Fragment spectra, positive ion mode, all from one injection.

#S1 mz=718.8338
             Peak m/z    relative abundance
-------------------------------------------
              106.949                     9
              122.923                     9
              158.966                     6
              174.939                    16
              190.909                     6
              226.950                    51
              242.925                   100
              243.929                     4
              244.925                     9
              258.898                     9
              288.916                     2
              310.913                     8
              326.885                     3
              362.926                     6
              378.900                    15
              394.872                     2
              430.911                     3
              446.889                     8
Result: Probably not a sample metabolite as such: salt cluster ion, C10H10O20Na10K+. tR 71 s.

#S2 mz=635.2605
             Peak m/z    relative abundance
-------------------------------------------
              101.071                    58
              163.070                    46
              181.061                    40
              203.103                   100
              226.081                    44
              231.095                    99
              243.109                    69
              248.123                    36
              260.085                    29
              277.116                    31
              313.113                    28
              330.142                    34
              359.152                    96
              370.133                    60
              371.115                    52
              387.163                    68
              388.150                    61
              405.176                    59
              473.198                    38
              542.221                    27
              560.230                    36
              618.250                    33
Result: Losses from the precursor: C2H5NO2 to 560.230. Low-mass fragments fit 101.071 C4H9N2O+. tR 106 s.

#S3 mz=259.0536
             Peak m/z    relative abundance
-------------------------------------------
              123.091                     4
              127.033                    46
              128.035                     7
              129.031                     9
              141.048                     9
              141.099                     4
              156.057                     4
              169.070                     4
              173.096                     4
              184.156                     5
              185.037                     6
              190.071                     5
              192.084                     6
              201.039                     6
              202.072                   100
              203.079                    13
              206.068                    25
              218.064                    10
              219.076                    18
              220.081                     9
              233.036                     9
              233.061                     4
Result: Tentative formulas, best first: C13H11N2O2S+ (51% of fragment height). tR 116 s.

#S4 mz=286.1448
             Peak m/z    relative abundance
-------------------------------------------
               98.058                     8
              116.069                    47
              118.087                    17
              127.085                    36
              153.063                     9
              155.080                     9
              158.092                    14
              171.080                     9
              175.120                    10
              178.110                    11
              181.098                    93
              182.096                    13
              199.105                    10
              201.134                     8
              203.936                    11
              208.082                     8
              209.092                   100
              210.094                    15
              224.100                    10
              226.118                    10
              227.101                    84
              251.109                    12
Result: Losses from the precursor: H2O + NH3 to 251.109. Low-mass fragments fit 118.087 C5H12NO2+, 116.069 C5H10NO2+. tR 140 s.

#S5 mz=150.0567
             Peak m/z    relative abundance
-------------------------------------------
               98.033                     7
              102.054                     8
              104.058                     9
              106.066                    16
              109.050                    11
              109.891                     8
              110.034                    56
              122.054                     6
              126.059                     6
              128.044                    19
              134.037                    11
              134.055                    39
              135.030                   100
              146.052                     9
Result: Losses from the precursor: CO2 to 106.066. Low-mass fragments fit 102.054 C4H8NO2+. tR 141 s.

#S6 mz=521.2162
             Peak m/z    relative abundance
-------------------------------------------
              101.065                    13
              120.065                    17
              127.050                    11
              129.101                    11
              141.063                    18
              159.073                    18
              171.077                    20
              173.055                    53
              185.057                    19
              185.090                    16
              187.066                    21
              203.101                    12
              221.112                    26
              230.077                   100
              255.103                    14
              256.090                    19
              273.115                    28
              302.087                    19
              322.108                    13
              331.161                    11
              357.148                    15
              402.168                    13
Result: Low-mass fragments fit 120.065 C4H10NO3+. tR 191 s.

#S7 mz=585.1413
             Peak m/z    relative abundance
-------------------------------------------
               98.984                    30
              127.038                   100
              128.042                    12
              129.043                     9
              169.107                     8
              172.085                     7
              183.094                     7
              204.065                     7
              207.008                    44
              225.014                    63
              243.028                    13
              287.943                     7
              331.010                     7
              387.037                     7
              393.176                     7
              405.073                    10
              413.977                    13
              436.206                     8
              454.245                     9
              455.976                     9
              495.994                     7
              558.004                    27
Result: Ion formula probably C18H34O19P+. tR 320 s.
Ranked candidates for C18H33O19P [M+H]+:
- O=P(O)(O)OC1C(OC2OC(CO)C(O)C(O)C2O)C(O)OC(CO)C1OC1OC(CO)C(O)C(O)C1O 4%
- beta-Galp-(1->3)-Galp6P-(1->4)-Manp, O=P(O)(O)OCC1OC(OC2C(CO)OC(O)C(O)C2O)C(O)C(OC2OC(CO)C(O)C(O)C2O)C1O 4%
- O=P(O)(O)OCC1OC(OC2C(OC3C(O)C(O)OC(CO)C3O)OC(CO)C(O)C2O)C(O)C(O)C1O 3%
- not listed 89%
Fragment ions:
- 98.984 = H4O4P+
- 127.038 = C6H7O3+
- 225.014 = C6H10O7P+
- 387.037 = C11H15O15+ (C7H19O4P lost)
- 393.176 = C17H29O10+ (CH5O9P lost)

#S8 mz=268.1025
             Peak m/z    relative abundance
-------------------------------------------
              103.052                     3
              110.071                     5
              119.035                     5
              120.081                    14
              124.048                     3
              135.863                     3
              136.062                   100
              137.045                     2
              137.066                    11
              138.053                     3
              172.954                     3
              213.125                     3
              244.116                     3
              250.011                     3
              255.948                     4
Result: Ion formula probably C10H14N5O4+. tR 372 s.
Ranked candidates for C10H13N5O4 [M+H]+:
- Adenosine, Nc1ncnc2c1ncn2C1OC(CO)C(O)C1O 11%
- 2-(6-aminopurin-9-yl)-5-methoxyoxolane-3,4-diol, COC1OC(n2cnc3c(N)ncnc32)C(O)C1O 5%
- 2-(hydroxymethyl)-5-(2-imino-1H-purin-9-yl)oxolane-3,4-diol, N=c1nc2c(c[nH]1)ncn2C1OC(CO)C(O)C1O 4%
- not listed 80%
Fragment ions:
- 110.071 = C5H8N3+ (C5H6N2O4 lost)
- 120.081 = C8H10N+ (C2H4N4O4 lost)
- 136.062 = C5H6N5+ (C5H8O4 lost)

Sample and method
Source given for the study: Colostethus panamansis
Instrument: maXis
Sample metadata: medium: R2A broth; setting: ventral skin; extract: ethyl acetate
Data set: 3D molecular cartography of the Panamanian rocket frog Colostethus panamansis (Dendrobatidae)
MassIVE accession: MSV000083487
